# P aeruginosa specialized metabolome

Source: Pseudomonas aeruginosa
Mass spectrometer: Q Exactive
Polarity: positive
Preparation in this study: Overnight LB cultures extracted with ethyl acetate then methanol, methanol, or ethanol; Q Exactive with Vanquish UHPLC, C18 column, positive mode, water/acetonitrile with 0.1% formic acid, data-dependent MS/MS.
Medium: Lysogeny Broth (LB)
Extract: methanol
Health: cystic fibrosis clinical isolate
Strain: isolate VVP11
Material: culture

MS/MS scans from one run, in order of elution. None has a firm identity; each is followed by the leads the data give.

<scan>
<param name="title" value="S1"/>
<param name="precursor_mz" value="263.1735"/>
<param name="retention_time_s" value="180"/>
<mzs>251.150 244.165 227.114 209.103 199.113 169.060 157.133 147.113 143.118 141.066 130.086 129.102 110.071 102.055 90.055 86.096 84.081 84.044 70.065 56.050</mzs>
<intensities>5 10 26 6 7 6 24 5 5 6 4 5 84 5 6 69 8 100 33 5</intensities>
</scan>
Low-mass fragments fit 157.133 C8H17N2O+, 147.113 C6H15N2O2+, 141.066 C6H9N2O2+, 90.055 C3H8NO2+, 86.096 C5H12N+, 84.081 C5H10N+, 84.044 C4H6NO+, 70.065 C4H8N+, 56.050 C3H6N+. Formula: undetermined. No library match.

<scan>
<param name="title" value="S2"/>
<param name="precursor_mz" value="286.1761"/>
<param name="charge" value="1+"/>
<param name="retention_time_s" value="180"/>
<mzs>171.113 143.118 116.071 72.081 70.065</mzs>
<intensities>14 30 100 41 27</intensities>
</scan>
[M+H]+ of C13H23N3O4; a weak lead is Ala-Val-Pro, CC(N)C(=O)NC(C(=O)N1CCCC1C(=O)O)C(C)C or something close to it.
Peak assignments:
70.065: C4H8N+
72.081: C4H10N+
116.071: C5H10NO2+ loss of C8H14N2O2
143.118: C7H15N2O+ loss of C6H9NO3
171.113: C8H15N2O2+ loss of C5H9NO2
Ranked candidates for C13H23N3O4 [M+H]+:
Ala-Val-Pro, CC(N)C(=O)NC(C(=O)N1CCCC1C(=O)O)C(C)C (52%)
Val-Ala-Pro, CC(NC(=O)C(N)C(C)C)C(=O)N1CCCC1C(=O)O (4%)
CC(C)CC(N)C(=O)NCC(=O)N1CCCC1C(=O)O (4%)
something else (40%)

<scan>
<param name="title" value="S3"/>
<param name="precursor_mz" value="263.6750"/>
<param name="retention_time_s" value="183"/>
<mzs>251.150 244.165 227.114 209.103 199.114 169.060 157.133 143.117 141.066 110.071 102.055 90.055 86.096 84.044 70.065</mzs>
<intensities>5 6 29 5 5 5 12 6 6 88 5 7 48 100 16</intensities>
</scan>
Formula: undetermined. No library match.

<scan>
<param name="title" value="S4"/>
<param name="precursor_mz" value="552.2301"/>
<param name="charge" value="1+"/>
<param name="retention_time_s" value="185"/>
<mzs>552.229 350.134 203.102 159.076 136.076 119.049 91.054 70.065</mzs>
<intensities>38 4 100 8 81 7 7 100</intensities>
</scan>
[M+H]+ of C24H33N5O10; a weak lead is CC(NC(=O)C(N)CC(=O)O)C(=O)NC(Cc1ccc(O)cc1)C(=O)N1CCCC1C(=O)NC(CO)C(=O)O or something close to it. Likely class: Polypeptides.
Peak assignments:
70.065: C4H8N+
91.054: C7H7+
119.049: C8H7O+
136.076: C8H10NO+
159.076: C6H11N2O3+
203.102: C8H15N2O4+
350.134: C16H20N3O6+
552.229: precursor
Ranked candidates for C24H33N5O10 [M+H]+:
CC(NC(=O)C(N)CC(=O)O)C(=O)NC(Cc1ccc(O)cc1)C(=O)N1CCCC1C(=O)NC(CO)C(=O)O (24%)
NCC(=O)NC(CCC(=O)O)C(=O)NC(Cc1ccc(O)cc1)C(=O)N1CCCC1C(=O)NC(CO)C(=O)O (in silico) (3%)
something else (73%)

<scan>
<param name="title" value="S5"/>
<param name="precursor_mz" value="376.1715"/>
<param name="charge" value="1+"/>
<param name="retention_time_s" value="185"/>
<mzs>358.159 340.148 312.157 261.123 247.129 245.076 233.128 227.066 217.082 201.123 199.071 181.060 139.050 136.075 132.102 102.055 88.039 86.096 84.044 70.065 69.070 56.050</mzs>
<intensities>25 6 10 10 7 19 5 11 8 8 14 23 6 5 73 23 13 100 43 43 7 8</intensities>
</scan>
[M+H]+ of C15H25N3O8; a weak lead is Glu-Asp-Ile, CCC(C)C(NC(=O)C(CC(=O)O)NC(=O)C(N)CCC(=O)O)C(=O)O or something close to it. Likely class: Polypeptides.
Peak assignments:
56.050: C3H6N+
69.070: C5H9+
70.065: C4H8N+
84.044: C4H6NO+
86.096: C5H12N+
88.039: C3H6NO2+
102.055: C4H8NO2+
132.102: C6H14NO2+
136.075: C8H10NO+
139.050: C6H7N2O2+
181.060: C8H9N2O3+ loss of C7H17NO5
199.071: C8H11N2O4+ loss of C7H15NO4
201.123: C9H17N2O3+ loss of C6H9NO5
217.082: C8H13N2O5+ loss of C7H13NO3
227.066: C9H11N2O5+ loss of C6H15NO3
233.128: C13H17N2O2+ loss of C2H9NO6
245.076: C9H13N2O6+ loss of C6H13NO2
247.129: C10H19N2O5+ loss of C5H7NO3
261.123: C14H17N2O3+ loss of CH9NO5
Ranked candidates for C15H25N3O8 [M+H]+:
Glu-Asp-Ile, CCC(C)C(NC(=O)C(CC(=O)O)NC(=O)C(N)CCC(=O)O)C(=O)O (27%)
Glu-Asp-Leu, CC(C)CC(NC(=O)C(CC(=O)O)NC(=O)C(N)CCC(=O)O)C(=O)O (8%)
something else (65%)

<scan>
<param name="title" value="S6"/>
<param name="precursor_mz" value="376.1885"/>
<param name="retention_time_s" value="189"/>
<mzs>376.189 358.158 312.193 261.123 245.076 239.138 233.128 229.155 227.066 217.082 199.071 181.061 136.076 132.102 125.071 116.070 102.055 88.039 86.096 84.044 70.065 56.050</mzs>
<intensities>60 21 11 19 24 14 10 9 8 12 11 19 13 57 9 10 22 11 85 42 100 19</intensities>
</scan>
Low-mass fragments fit 136.076 C8H10NO+, 132.102 C6H14NO2+, 125.071 C6H9N2O+, 116.070 C5H10NO2+, 102.055 C4H8NO2+, 88.039 C3H6NO2+, 86.096 C5H12N+, 84.044 C4H6NO+, 70.065 C4H8N+, 56.050 C3H6N+. Formula: undetermined. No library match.

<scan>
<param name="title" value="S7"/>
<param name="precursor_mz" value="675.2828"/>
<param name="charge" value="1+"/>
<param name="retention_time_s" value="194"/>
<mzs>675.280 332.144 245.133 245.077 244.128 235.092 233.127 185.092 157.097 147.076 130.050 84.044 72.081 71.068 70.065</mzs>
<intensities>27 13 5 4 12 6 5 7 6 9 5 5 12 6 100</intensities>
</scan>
Ion C27H43N6O14+, likely [M+H]+ of C27H42N6O14; structure open. A better scan would help confirm this.
Peak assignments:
70.065: C4H8N+
72.081: C4H10N+
84.044: C4H6NO+
130.050: C5H8NO3+
147.076: C5H11N2O3+
157.097: C7H13N2O2+
185.092: C8H13N2O3+
235.092: C8H15N2O6+
244.128: C10H18N3O4+
245.077: C9H13N2O6+
332.144: C13H22N3O7+
675.280: precursor

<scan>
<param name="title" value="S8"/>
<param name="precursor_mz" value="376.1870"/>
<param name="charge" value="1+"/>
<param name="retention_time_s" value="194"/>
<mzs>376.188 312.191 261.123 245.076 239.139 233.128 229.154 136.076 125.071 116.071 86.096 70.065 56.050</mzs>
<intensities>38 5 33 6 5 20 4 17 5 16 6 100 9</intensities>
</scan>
[M+H]+ of C19H25N3O5; a weak lead is Pro-Tyr-Pro, O=C(NC(Cc1ccc(O)cc1)C(=O)N1CCCC1C(=O)O)C1CCCN1 or something close to it.
Peak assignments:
56.050: C3H6N+
70.065: C4H8N+
86.096: C5H12N+
116.071: C5H10NO2+
125.071: C6H9N2O+
136.076: C8H10NO+
229.154: C11H21N2O3+ loss of C8H5NO2
233.128: C13H17N2O2+ loss of C6H9NO3
239.139: C12H19N2O3+ loss of C7H7NO2
261.123: C14H17N2O3+ loss of C5H9NO2
376.188: precursor
Ranked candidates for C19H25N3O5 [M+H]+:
Pro-Tyr-Pro, O=C(NC(Cc1ccc(O)cc1)C(=O)N1CCCC1C(=O)O)C1CCCN1 (65%)
something else (35%)

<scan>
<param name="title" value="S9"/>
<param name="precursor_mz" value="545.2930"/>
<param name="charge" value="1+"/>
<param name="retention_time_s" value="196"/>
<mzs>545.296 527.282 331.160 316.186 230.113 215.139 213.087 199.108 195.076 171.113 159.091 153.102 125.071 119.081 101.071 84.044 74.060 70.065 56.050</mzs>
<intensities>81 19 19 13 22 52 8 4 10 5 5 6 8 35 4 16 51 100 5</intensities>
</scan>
Mass differences fit H2O to 527.282. Candidate ion formulas, none certain: C23H41N6O9+, score 0.68. Top candidate: [M+H]+ of C23H40N6O9. Assuming C23H41N6O9+: fragments: 527.282 C23H39N6O8+, 331.160 C13H23N4O6+, 316.186 C14H26N3O5+, 230.113 C9H16N3O4+, 215.139 C10H19N2O3+, 213.087 C9H13N2O4+, 199.108 C9H15N2O3+, 195.076 C9H11N2O3+, 171.113 C8H15N2O2+, 159.091 C10H11N2+, 153.102 C8H13N2O+, 125.071 C6H9N2O+, 119.081 C4H11N2O2+, 101.071 C4H9N2O+, 84.044 C4H6NO+, 74.060 C3H8NO+, 70.065 C4H8N+, 56.050 C3H6N+. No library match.

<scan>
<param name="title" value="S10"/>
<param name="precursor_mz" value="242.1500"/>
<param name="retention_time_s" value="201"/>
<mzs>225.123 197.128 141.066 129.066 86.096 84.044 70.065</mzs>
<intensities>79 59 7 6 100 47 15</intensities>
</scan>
[M+H]+ of C11H19N3O3; a weak lead is CC(C)CC1NC(=O)C(CCC(N)=O)NC1=O or something close to it. Likely class: Carboxylic acids and derivatives.
Peak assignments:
70.065: C4H8N+ loss of C7H12N2O3
84.044: C4H6NO+ loss of C7H14N2O2
86.096: C5H12N+ loss of C6H8N2O3
129.066: C5H9N2O2+ loss of C6H11NO
141.066: C6H9N2O2+ loss of C5H11NO
197.128: C10H17N2O2+ loss of CH3NO
225.123: C11H17N2O3+ loss of NH3
Ranked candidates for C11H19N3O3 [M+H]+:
CC(C)CC1NC(=O)C(CCC(N)=O)NC1=O (64%)
3-(5-butan-2-yl-3,6-dioxopiperazin-2-yl)propanamide, CCC(C)C1NC(=O)C(CCC(N)=O)NC1=O (in silico) (3%)
something else (33%)

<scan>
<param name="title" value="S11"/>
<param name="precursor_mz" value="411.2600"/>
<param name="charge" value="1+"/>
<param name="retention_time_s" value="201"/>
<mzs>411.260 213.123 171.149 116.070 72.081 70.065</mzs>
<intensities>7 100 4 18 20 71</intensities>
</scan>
Likely CC(C)C(N)C(=O)NC(C(=O)N1CCCC1C(=O)N1CCCC1C(=O)O)C(C)C or a close isomer (C20H34N4O5, [M+H]+). Likely class: Polypeptides.
Peak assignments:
70.065: C4H8N+
72.081: C4H10N+
116.070: C5H10NO2+
171.149: C9H19N2O+
213.123: C10H17N2O3+ loss of C10H18N2O2
411.260: precursor
Ranked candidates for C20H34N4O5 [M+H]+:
CC(C)C(N)C(=O)NC(C(=O)N1CCCC1C(=O)N1CCCC1C(=O)O)C(C)C (76%)
something else (24%)

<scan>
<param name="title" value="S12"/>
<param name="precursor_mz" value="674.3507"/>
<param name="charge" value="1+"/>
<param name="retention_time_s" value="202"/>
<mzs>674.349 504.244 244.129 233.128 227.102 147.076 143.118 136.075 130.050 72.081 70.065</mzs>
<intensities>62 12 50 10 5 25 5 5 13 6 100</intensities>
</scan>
[M+H]+ of C32H47N7O9; a weak lead is CC(N)C(=O)NC(C(=O)N1CCCC1C(=O)NC(Cc1ccc(O)cc1)C(=O)N1CCCC1C(=O)NC(CCC(N)=O)C(=O)O)C(C)C or something close to it. Likely class: Carboxylic acids and derivatives.
Peak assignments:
70.065: C4H8N+
72.081: C4H10N+
130.050: C5H8NO3+
136.075: C8H10NO+
143.118: C7H15N2O+
147.076: C5H11N2O3+
227.102: C10H15N2O4+
233.128: C13H17N2O2+
244.129: C10H18N3O4+
504.244: C24H34N5O7+ loss of C8H14N2O2
674.349: precursor
Ranked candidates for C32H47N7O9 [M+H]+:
CC(N)C(=O)NC(C(=O)N1CCCC1C(=O)NC(Cc1ccc(O)cc1)C(=O)N1CCCC1C(=O)NC(CCC(N)=O)C(=O)O)C(C)C (56%)
something else (44%)

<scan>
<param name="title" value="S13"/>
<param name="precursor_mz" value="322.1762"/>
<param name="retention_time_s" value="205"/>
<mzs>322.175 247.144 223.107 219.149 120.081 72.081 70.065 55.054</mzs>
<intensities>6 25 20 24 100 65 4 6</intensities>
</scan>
Likely Val-Phe-Gly, CC(C)C(N)C(=O)NC(Cc1ccccc1)C(=O)NCC(=O)O or a close isomer (C16H23N3O4, [M+H]+). Likely class: Polypeptides.
Peak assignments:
55.054: C4H7+
70.065: C4H8N+
72.081: C4H10N+
120.081: C8H10N+
219.149: C13H19N2O+ loss of C3H5NO3
223.107: C11H15N2O3+ loss of C5H9NO
247.144: C14H19N2O2+ loss of C2H5NO2
322.175: precursor
Ranked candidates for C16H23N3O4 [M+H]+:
Val-Phe-Gly, CC(C)C(N)C(=O)NC(Cc1ccccc1)C(=O)NCC(=O)O (73%)
something else (27%)

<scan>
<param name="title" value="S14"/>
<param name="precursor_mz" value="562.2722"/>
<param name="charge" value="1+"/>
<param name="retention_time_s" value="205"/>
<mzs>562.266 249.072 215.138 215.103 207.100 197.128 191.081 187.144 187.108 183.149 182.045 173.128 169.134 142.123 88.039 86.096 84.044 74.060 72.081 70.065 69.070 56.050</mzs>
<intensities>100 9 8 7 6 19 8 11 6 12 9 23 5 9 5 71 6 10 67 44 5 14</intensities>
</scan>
Candidate ion formulas, none certain: C23H40N5O11+, score 0.74. Top candidate: [M+H]+ of C23H39N5O11. Assuming C23H40N5O11+: fragment formulas: 249.072 C8H13N2O7+, 215.103 C9H15N2O4+, 197.128 C10H17N2O2+, 191.081 C10H11N2O2+, 187.144 C9H19N2O2+, 187.108 C8H15N2O3+, 183.149 C10H19N2O+, 182.045 C8H8NO4+, 173.128 C8H17N2O2+, 169.134 C9H17N2O+, 142.123 C8H16NO+, 88.039 C3H6NO2+, 86.096 C5H12N+, 84.044 C4H6NO+, 74.060 C3H8NO+, 72.081 C4H10N+, 70.065 C4H8N+, 69.070 C5H9+, 56.050 C3H6N+. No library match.

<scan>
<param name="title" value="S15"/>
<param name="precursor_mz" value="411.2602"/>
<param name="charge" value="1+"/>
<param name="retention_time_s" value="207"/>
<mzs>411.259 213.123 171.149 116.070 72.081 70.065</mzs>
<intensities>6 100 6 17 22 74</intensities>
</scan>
Likely CC(C)C(N)C(=O)NC(C(=O)N1CCCC1C(=O)N1CCCC1C(=O)O)C(C)C or a close isomer (C20H34N4O5, [M+H]+).
Peak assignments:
70.065: C4H8N+
72.081: C4H10N+
116.070: C5H10NO2+
171.149: C9H19N2O+
213.123: C10H17N2O3+ loss of C10H18N2O2
411.259: precursor
Ranked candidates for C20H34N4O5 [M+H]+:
CC(C)C(N)C(=O)NC(C(=O)N1CCCC1C(=O)N1CCCC1C(=O)O)C(C)C (75%)
something else (25%)

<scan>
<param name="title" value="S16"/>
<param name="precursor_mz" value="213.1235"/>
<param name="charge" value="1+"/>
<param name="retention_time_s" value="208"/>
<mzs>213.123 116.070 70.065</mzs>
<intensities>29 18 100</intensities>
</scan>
[M+H]+ of C10H16N2O3; a weak lead is Pro-Pro, O=C(O)C1CCCN1C(=O)C1CCCN1 or something close to it. Likely class: Carboxylic acids and derivatives.
Peak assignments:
70.065: C4H8N+ loss of C6H9NO3
116.070: C5H10NO2+ loss of C5H7NO
213.123: precursor
Ranked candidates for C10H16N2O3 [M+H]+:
Pro-Pro, O=C(O)C1CCCN1C(=O)C1CCCN1 (60%)
something else (40%)

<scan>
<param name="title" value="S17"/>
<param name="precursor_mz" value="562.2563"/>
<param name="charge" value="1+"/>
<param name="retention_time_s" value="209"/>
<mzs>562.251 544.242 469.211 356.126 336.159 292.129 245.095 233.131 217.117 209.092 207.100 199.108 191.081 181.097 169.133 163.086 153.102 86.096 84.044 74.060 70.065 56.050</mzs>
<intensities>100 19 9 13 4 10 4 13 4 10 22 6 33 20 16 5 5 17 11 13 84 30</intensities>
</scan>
Ion C23H40N5O9S+, likely [M+H]+ of C23H39N5O9S; structure open. Likely class: Polypeptides. A better scan would help confirm this.
Peak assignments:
56.050: C3H6N+
70.065: C4H8N+
74.060: C3H8NO+
84.044: C4H6NO+
86.096: C5H12N+
153.102: C8H13N2O+
163.086: C9H11N2O+
169.133: C9H17N2O+
181.097: C9H13N2O2+
191.081: C10H11N2O2+
199.108: C9H15N2O3+
207.100: C10H13N3O2+•
209.092: C10H13N2O3+
217.117: C9H17N2O4+
233.131: C10H21N2O2S+
292.129: C14H18N3O4+
356.126: C15H22N3O5S+
469.211: C21H33N4O6S+ loss of C2H7NO3
544.242: C23H38N5O8S+ loss of H2O
562.251: precursor

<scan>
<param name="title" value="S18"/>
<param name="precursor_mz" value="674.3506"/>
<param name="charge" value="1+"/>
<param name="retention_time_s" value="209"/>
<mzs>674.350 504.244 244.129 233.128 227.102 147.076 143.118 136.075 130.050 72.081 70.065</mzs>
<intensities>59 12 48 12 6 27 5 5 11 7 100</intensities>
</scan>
[M+H]+ of C32H47N7O9; a weak lead is CC(N)C(=O)NC(C(=O)N1CCCC1C(=O)NC(Cc1ccc(O)cc1)C(=O)N1CCCC1C(=O)NC(CCC(N)=O)C(=O)O)C(C)C or something close to it. Likely class: Carboxylic acids and derivatives.
Peak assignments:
70.065: C4H8N+
72.081: C4H10N+
130.050: C5H8NO3+
136.075: C8H10NO+
143.118: C7H15N2O+
147.076: C5H11N2O3+
227.102: C10H15N2O4+
233.128: C13H17N2O2+
244.129: C10H18N3O4+
504.244: C24H34N5O7+ loss of C8H14N2O2
674.350: precursor
Ranked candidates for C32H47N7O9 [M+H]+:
CC(N)C(=O)NC(C(=O)N1CCCC1C(=O)NC(Cc1ccc(O)cc1)C(=O)N1CCCC1C(=O)NC(CCC(N)=O)C(=O)O)C(C)C (56%)
something else (44%)

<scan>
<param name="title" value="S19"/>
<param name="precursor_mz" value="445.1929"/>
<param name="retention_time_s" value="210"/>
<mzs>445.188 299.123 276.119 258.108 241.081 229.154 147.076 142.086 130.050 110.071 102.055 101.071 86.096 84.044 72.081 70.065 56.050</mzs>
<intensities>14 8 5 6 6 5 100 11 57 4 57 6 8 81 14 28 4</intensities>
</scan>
Probably not a sample metabolite as such: magnesium adduct ion, MgC16H36NO9Cl+.

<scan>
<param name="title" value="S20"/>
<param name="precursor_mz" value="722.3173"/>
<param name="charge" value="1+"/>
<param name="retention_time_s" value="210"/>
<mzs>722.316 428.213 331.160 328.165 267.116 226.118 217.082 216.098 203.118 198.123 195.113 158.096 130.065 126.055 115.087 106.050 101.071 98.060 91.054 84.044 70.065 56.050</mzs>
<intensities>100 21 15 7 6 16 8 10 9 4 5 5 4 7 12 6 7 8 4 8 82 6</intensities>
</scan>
Ion C32H48N7O10S+, likely [M+H]+ of C32H47N7O10S; structure open. Likely class: Polypeptides.
Peak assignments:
56.050: C3H6N+
70.065: C4H8N+
84.044: C4H6NO+
91.054: C7H7+
98.060: C5H8NO+
101.071: C4H9N2O+
106.050: C3H8NO3+
115.087: C5H11N2O+
126.055: C6H8NO2+
130.065: C9H8N+
158.096: C11H12N+
195.113: C10H15N2O2+
198.123: C9H16N3O2+
203.118: C12H15N2O+
216.098: C8H14N3O4+
217.082: C8H13N2O5+
226.118: C10H16N3O3+
428.213: C18H30N5O7+
722.316: precursor
Ranked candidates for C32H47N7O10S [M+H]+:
CS(=O)CCC(N)C(=O)NC(Cc1ccccc1)C(=O)N1CCCC1C(=O)N1CCCC1C(=O)NC(CCC(N)=O)C(=O)NC(CO)C(=O)O (in silico) (19%)
something else (81%)

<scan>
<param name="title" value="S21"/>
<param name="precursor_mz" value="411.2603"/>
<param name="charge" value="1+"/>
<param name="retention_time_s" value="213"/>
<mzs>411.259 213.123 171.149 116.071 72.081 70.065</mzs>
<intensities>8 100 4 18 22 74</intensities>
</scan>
Likely CC(C)C(N)C(=O)NC(C(=O)N1CCCC1C(=O)N1CCCC1C(=O)O)C(C)C or a close isomer (C20H34N4O5, [M+H]+). Likely class: Polypeptides.
Peak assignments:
70.065: C4H8N+
72.081: C4H10N+
116.071: C5H10NO2+
171.149: C9H19N2O+
213.123: C10H17N2O3+ loss of C10H18N2O2
411.259: precursor
Ranked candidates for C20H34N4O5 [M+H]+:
CC(C)C(N)C(=O)NC(C(=O)N1CCCC1C(=O)N1CCCC1C(=O)O)C(C)C (75%)
something else (25%)

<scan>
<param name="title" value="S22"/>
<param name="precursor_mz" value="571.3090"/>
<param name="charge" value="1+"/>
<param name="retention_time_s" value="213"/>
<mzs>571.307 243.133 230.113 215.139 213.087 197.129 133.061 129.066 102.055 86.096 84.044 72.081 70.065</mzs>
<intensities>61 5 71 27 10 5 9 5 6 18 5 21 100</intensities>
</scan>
Candidate ion formulas, none certain: C25H43N6O9+, score 0.85. Top candidate: [M+H]+ of C25H42N6O9. Assuming C25H43N6O9+: main product ions: 243.133 C11H19N2O4+, 230.113 C9H16N3O4+, 215.139 C10H19N2O3+, 213.087 C9H13N2O4+, 197.129 C10H17N2O2+, 133.061 C4H9N2O3+, 129.066 C5H9N2O2+, 102.055 C4H8NO2+, 86.096 C5H12N+, 84.044 C4H6NO+, 72.081 C4H10N+, 70.065 C4H8N+. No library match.
